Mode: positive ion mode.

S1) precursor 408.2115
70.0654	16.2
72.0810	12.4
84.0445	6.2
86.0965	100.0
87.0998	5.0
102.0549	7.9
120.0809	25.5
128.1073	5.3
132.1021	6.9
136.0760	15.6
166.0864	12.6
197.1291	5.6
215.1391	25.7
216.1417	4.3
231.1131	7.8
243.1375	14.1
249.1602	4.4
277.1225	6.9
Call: Tentatively Ile-Glu-Phe, CCC(C)C(N)C(=O)NC(CCC(=O)O)C(=O)NC(Cc1ccccc1)C(=O)O or a related isomer (C20H29N3O6, [M+H]+). RT 2.5 min.
Fragment ions: 70.0654: C4H8N+ | 72.0810: C4H10N+ | 84.0445: C4H6NO+ | 86.0965: C5H12N+ | 102.0549: C4H8NO2+ | 120.0809: C8H10N+ | 128.1073: C7H14NO+ | 132.1021: C6H14NO2+ | 136.0760: C8H10NO+ | 166.0864: C9H12NO2+ | 197.1291: C10H17N2O2+ | 215.1391: C10H19N2O3+ | 231.1131: C13H15N2O2+ | 243.1375: C16H19O2+ | 249.1602: C14H21N2O2+ | 277.1225: C19H17O2+
Chance of each structure for C20H29N3O6 [M+H]+: Ile-Glu-Phe, CCC(C)C(N)C(=O)NC(CCC(=O)O)C(=O)NC(Cc1ccccc1)C(=O)O 0.34 | Leu-Glu-Phe, CC(C)CC(N)C(=O)NC(CCC(=O)O)C(=O)NC(Cc1ccccc1)C(=O)O 0.09 | Glu-Ile-Phe, CCC(C)C(NC(=O)C(N)CCC(=O)O)C(=O)NC(Cc1ccccc1)C(=O)O 0.04 | none of these 0.53

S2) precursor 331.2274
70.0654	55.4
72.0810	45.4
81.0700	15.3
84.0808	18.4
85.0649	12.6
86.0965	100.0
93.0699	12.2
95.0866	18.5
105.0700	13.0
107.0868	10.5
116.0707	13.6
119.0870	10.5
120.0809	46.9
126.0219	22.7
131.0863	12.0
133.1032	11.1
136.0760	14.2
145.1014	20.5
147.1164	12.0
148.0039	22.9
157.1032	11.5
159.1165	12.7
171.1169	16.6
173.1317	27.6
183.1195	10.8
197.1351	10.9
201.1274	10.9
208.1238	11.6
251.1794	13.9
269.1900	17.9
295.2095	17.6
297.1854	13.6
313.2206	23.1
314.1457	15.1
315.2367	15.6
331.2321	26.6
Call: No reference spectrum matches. No formula scored well. Low-mass fragments fit 171.1169 C13H15+, 159.1165 C12H15+, 147.1164 C11H15+, 145.1014 C11H13+, 131.0863 C10H11+, 120.0809 C8H10N+, 116.0707 C5H10NO2+, 105.0700 C8H9+, 95.0866 C7H11+, 93.0699 C7H9+, 86.0965 C5H12N+, 84.0808 C5H10N+, 81.0700 C6H9+, 72.0810 C4H10N+, 70.0654 C4H8N+. Possible markers: 120.0809 (phenylalanine immonium), 86.0965 (leucine or isoleucine immonium), 84.0808 (lysine or pipecolate immonium). RT 2.5 min.

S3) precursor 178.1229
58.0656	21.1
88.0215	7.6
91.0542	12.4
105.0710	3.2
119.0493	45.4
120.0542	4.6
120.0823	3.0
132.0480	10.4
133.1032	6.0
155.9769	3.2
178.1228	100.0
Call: C11H16NO+; most likely C11H15NO as [M+H]+. No structure assigned. A better scan would help confirm this. RT 2.6 min.
Fragment ions: 58.0656: C3H8N+ | 91.0542: C7H7+ | 105.0710: C8H9+ | 119.0493: C8H7O+ | 178.1228: precursor

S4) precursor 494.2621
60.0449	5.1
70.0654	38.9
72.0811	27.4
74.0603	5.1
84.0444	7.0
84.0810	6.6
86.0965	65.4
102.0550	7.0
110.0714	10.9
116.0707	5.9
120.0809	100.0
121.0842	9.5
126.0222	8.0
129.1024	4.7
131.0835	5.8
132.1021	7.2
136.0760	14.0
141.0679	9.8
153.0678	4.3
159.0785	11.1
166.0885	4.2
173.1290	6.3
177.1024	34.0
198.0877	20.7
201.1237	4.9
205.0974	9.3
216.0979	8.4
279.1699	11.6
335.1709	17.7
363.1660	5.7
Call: Tentative composition C23H36N5O7+. RT 2.6 min.
Fragment ions: 60.0449: C2H6NO+ | 70.0654: C4H8N+ | 72.0811: C4H10N+ | 74.0603: C3H8NO+ | 84.0444: C4H6NO+ | 84.0810: C5H10N+ | 86.0965: C5H12N+ | 102.0550: C4H8NO2+ | 110.0714: C5H8N3+ | 116.0707: C5H10NO2+ | 120.0809: C8H10N+ | 129.1024: C6H13N2O+ | 132.1021: C6H14NO2+ | 136.0760: C8H10NO+ | 159.0785: C9H9N3+• | 173.1290: C8H17N2O2+ | 177.1024: C10H13N2O+ | 198.0877: C8H12N3O3+ | 201.1237: C9H17N2O3+ | 205.0974: C11H13N2O2+ | 216.0979: C8H14N3O4+ | 279.1699: C15H23N2O3+ | 335.1709: C16H23N4O4+ | 363.1660: C17H23N4O5+

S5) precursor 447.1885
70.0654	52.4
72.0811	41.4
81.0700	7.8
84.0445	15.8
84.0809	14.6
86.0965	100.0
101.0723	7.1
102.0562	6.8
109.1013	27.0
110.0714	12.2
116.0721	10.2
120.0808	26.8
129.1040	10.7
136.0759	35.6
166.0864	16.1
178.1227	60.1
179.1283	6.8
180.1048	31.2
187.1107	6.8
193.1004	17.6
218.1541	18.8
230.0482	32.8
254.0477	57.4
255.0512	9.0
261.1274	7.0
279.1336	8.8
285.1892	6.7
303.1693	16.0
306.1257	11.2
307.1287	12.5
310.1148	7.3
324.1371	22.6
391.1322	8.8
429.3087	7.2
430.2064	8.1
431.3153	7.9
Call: Tentative composition C24H28N2NaO5+. Another ion of the same compound would help confirm this. RT 2.6 min.
Fragment ions: 70.0654: C4H8N+ | 72.0811: C4H10N+ | 81.0700: C6H9+ | 84.0445: C4H6NO+ | 84.0809: C5H10N+ | 86.0965: C5H12N+ | 109.1013: C8H13+ | 120.0808: C8H10N+ | 136.0759: C8H10NO+ | 166.0864: C9H12NO2+ | 178.1227: C11H16NO+ | 187.1107: C13H15O+ | 193.1004: C15H13+ | 218.1541: C14H20NO+ | 261.1274: C19H17O+ | 279.1336: C14H19N2O4+

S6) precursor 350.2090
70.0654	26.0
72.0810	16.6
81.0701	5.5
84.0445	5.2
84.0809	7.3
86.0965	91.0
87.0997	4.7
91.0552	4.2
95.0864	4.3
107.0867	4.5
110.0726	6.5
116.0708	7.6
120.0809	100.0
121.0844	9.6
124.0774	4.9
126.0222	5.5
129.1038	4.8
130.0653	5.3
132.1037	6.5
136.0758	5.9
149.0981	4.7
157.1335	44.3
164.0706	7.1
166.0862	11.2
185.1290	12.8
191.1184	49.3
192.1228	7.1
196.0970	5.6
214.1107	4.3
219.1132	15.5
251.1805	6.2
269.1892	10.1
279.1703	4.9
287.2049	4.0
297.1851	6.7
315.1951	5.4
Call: C18H28N3O4+; most likely C18H27N3O4 as [M+H]+. No structure assigned. Likely class: Polypeptides. RT 2.6 min.
Fragment ions: 70.0654: C4H8N+ | 72.0810: C4H10N+ | 81.0701: C6H9+ | 84.0445: C4H6NO+ | 84.0809: C5H10N+ | 86.0965: C5H12N+ | 91.0552: C7H7+ | 95.0864: C7H11+ | 116.0708: C5H10NO2+ | 120.0809: C8H10N+ | 130.0653: C9H8N+ | 136.0758: C8H10NO+ | 157.1335: C8H17N2O+ | 164.0706: C9H10NO2+ | 166.0862: C9H12NO2+ | 185.1290: C9H17N2O2+ | 191.1184: C11H15N2O+ | 196.0970: C10H14NO3+ | 219.1132: C12H15N2O2+ | 269.1892: C17H23N3+• | 279.1703: C15H23N2O3+
Chance of each structure for C18H27N3O4 [M+H]+: Ala-Ile-Phe, CCC(C)C(NC(=O)C(C)N)C(=O)NC(Cc1ccccc1)C(=O)O 0.08 | Leu-Ala-Phe, CC(C)CC(N)C(=O)NC(C)C(=O)NC(Cc1ccccc1)C(=O)O 0.05 | none of these 0.87

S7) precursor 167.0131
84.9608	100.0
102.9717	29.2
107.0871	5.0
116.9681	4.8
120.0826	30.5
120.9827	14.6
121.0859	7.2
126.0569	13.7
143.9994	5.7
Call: Likely calcium adduct ion: CaC5H7N2O2+. A better scan would help confirm this. RT 2.6 min.

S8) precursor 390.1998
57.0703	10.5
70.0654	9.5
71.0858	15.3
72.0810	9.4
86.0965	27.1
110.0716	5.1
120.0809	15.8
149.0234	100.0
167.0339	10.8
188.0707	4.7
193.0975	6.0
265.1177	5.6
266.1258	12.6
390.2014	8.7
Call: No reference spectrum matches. No formula scored well. Low-mass fragments fit 120.0809 C8H10N+, 86.0965 C5H12N+, 72.0810 C4H10N+, 71.0858 C5H11+, 70.0654 C4H8N+, 57.0703 C4H9+. Possible markers: 120.0809 (phenylalanine immonium), 86.0965 (leucine or isoleucine immonium). RT 2.6 min.

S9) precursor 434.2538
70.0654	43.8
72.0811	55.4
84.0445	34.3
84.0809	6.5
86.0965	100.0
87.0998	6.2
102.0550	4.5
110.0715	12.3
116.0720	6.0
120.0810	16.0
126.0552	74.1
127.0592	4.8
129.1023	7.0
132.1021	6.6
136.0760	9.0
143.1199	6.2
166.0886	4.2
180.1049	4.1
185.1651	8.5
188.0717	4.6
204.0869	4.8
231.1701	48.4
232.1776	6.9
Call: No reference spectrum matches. No formula scored well. Low-mass fragments fit 120.0810 C8H10N+, 86.0965 C5H12N+, 84.0809 C5H10N+, 84.0445 C4H6NO+, 72.0811 C4H10N+, 70.0654 C4H8N+. Possible markers: 120.0810 (phenylalanine immonium), 86.0965 (leucine or isoleucine immonium), 84.0445 (glutamate or glutamine fragment). RT 2.6 min.

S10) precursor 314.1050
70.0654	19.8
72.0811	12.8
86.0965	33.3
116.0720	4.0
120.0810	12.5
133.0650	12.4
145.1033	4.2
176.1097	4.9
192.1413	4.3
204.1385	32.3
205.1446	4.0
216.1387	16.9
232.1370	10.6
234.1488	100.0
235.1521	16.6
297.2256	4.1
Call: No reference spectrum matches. Candidate ion formulas, none certain: C14H20NO5S+, score 0.32. Precursor loses SO3 to 234.1488. Low-mass fragments fit 120.0810 C8H10N+, 86.0965 C5H12N+, 72.0811 C4H10N+, 70.0654 C4H8N+. Possible markers: 86.0965 (leucine or isoleucine immonium), 70.0654 (proline immonium). RT 2.6 min.

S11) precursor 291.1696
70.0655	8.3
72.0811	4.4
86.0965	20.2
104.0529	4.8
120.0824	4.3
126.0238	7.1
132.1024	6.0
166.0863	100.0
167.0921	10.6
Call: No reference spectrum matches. Candidate ion formulas, none certain: C16H23N2O3+, score 0.35. Low-mass fragments fit 132.1024 C6H14NO2+, 86.0965 C5H12N+, 70.0655 C4H8N+. Possible markers: 86.0965 (leucine or isoleucine immonium). RT 2.6 min.

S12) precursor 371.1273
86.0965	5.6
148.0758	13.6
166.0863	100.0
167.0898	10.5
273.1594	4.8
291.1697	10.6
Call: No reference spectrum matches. Candidate ion formulas, none certain: C16H23N2O6S+, score 0.37. Precursor loses SO3 to 291.1697. Low-mass fragments fit 86.0965 C5H12N+. RT 2.6 min.

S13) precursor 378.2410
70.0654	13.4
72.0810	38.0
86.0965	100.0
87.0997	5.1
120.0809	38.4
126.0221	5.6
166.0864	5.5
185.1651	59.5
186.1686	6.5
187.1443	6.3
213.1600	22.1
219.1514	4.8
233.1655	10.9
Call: Tentatively Val-Ile-Phe, CCC(C)C(NC(=O)C(N)C(C)C)C(=O)NC(Cc1ccccc1)C(=O)O or a related isomer (C20H31N3O4, [M+H]+). RT 2.6 min.
Fragment ions: 70.0654: C4H8N+ | 72.0810: C4H10N+ | 86.0965: C5H12N+ | 120.0809: C8H10N+ | 166.0864: C9H12NO2+ | 185.1651: C10H21N2O+ | 187.1443: C9H19N2O2+ | 213.1600: C11H21N2O2+ | 233.1655: C14H21N2O+
Chance of each structure for C20H31N3O4 [M+H]+: Val-Leu-Phe, CC(C)CC(NC(=O)C(N)C(C)C)C(=O)NC(Cc1ccccc1)C(=O)O 0.19 | Val-Ile-Phe, CCC(C)C(NC(=O)C(N)C(C)C)C(=O)NC(Cc1ccccc1)C(=O)O 0.08 | none of these 0.73

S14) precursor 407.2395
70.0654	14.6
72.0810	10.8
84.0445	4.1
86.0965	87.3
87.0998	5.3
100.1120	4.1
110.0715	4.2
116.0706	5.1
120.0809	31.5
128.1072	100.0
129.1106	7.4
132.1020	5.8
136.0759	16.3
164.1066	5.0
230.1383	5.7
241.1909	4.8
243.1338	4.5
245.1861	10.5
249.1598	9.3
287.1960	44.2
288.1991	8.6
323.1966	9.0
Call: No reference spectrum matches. Candidate ion formulas, none certain: C18H35N2O8+, score 0.16. Precursor loses C6H10O5 to 245.1861. Low-mass fragments fit 120.0809 C8H10N+, 116.0706 C5H10NO2+, 86.0965 C5H12N+, 72.0810 C4H10N+, 70.0654 C4H8N+. Possible markers: 120.0809 (phenylalanine immonium), 86.0965 (leucine or isoleucine immonium). RT 2.6 min.

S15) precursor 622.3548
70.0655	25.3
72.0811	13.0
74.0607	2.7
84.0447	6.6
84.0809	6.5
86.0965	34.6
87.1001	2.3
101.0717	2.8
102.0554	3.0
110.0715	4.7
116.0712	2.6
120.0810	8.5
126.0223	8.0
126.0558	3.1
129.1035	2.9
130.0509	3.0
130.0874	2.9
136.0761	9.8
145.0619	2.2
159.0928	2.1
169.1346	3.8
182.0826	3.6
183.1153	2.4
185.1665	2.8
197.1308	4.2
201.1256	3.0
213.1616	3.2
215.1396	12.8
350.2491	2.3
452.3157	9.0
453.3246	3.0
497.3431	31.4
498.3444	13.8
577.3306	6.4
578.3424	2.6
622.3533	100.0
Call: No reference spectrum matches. No formula scored well. Low-mass fragments fit 169.1346 C9H17N2O+, 136.0761 C8H10NO+, 130.0509 C5H8NO3+, 126.0558 C6H8NO2+, 120.0810 C8H10N+, 116.0712 C5H10NO2+, 102.0554 C4H8NO2+, 101.0717 C4H9N2O+, 86.0965 C5H12N+, 84.0809 C5H10N+, 84.0447 C4H6NO+, 74.0607 C3H8NO+, 72.0811 C4H10N+, 70.0655 C4H8N+. Possible markers: 136.0761 (tyrosine immonium), 120.0810 (phenylalanine immonium), 86.0965 (leucine or isoleucine immonium). RT 2.6 min.

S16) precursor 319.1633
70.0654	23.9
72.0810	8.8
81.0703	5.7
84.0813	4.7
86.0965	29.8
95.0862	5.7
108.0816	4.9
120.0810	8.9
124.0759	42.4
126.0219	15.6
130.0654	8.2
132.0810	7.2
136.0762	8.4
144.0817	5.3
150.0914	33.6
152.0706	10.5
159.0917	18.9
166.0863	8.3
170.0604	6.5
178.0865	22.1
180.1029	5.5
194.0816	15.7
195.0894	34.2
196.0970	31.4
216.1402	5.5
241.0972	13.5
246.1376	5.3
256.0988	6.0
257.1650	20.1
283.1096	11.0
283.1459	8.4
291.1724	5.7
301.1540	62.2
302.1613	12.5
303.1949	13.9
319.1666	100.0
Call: Tentative composition C17H23N2O4+. A better scan would help confirm this. RT 2.6 min.
Fragment ions: 70.0654: C4H8N+ | 72.0810: C4H10N+ | 81.0703: C6H9+ | 84.0813: C5H10N+ | 86.0965: C5H12N+ | 95.0862: C7H11+ | 108.0816: C7H10N+ | 120.0810: C8H10N+ | 124.0759: C7H10NO+ | 130.0654: C9H8N+ | 132.0810: C9H10N+ | 136.0762: C8H10NO+ | 144.0817: C10H10N+ | 150.0914: C9H12NO+ | 152.0706: C8H10NO2+ | 159.0917: C10H11N2+ | 166.0863: C9H12NO2+ | 170.0604: C11H8NO+ | 178.0865: C10H12NO2+ | 180.1029: C10H14NO2+ | 194.0816: C10H12NO3+ | 195.0894: C10H13NO3+• | 196.0970: C10H14NO3+ | 241.0972: C14H13N2O2+ | 257.1650: C16H21N2O+ | 283.1459: C17H19N2O2+ | 301.1540: C17H21N2O3+ | 302.1613: C17H22N2O3+• | 319.1666: precursor

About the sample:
Source: Mus musculus
MS platform: Q-Exactive
Preparation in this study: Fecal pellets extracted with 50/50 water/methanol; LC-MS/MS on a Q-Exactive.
Setting: On counter
Latitude and longitude as deposited: 32.84 N, 117.26 W
Genotype: LDLR knockout
Cage: 12
Material: feces
Treatment: room air control
Extract: 50/50 water/methanol
Time: collection 7
Medium: high-fat diet
Dose: 4 weeks
Title: Mouse Fecal Metabolites
Keywords: Mouse, Fecal, Feces
